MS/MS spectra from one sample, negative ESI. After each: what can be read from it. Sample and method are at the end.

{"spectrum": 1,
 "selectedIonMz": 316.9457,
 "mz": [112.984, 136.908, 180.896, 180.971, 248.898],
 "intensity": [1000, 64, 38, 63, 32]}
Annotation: Reads as inorganic or metal-containing ion. (p = 0.80). Retention time: 878 s. Collision energy 25.

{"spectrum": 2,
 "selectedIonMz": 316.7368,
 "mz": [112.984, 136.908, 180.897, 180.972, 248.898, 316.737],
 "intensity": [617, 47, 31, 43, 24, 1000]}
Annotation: Reads as inorganic or metal-containing ion. (p = 0.80) The spectrum may be mixed. Retention time: 879 s. Collision energy 25.

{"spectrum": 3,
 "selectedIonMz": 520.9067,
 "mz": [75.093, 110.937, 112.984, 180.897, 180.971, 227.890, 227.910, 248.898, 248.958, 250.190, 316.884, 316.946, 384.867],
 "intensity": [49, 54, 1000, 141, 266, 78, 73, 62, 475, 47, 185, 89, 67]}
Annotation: Reads as inorganic or metal-containing ion. (p = 0.80). Retention time: 879 s. Collision energy 25.

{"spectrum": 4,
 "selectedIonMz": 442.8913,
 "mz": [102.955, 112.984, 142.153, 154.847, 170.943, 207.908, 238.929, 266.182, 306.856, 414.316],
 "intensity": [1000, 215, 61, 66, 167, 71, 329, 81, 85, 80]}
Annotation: Reads as inorganic or metal-containing ion. (p = 0.80). Retention time: 879 s. Collision energy 25.

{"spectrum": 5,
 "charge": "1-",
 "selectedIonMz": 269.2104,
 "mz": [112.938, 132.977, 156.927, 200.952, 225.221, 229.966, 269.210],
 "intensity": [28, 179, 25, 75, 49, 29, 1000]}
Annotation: Tentative composition C16H29O3-. This scan alone may not settle the call. Retention time: 879 s. Collision energy 25.

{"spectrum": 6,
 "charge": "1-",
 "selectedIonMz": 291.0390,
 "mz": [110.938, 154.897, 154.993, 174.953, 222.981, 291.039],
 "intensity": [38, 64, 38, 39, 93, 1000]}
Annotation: Reads as inorganic or metal-containing ion. (p = 0.80). Retention time: 879 s. Collision energy 25.

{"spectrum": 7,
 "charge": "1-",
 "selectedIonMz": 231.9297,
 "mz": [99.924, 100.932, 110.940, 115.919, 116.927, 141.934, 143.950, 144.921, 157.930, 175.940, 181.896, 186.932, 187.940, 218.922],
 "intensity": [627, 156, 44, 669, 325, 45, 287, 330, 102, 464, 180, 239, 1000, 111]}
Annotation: Reads as inorganic or metal-containing ion. (p = 0.80). Retention time: 880 s. Collision energy 25.

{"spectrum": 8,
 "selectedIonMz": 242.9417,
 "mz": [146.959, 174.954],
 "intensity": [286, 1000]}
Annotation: Reads as inorganic or metal-containing ion. This scan alone may not settle the call. (p = 0.78). Retention time: 880 s. Collision energy 25.

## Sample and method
Organism: Mus musculus
Mass spectrometer: Thermo Q Exactive Plus Orbitrap
Study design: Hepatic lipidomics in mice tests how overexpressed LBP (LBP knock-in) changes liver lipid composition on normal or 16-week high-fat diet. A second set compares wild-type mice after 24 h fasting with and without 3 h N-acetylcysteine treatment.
Genotype: wild type
Treatment: normal diet
Material: liver
Time: 16 weeks
Method: negative mode, reversed phase C18
Data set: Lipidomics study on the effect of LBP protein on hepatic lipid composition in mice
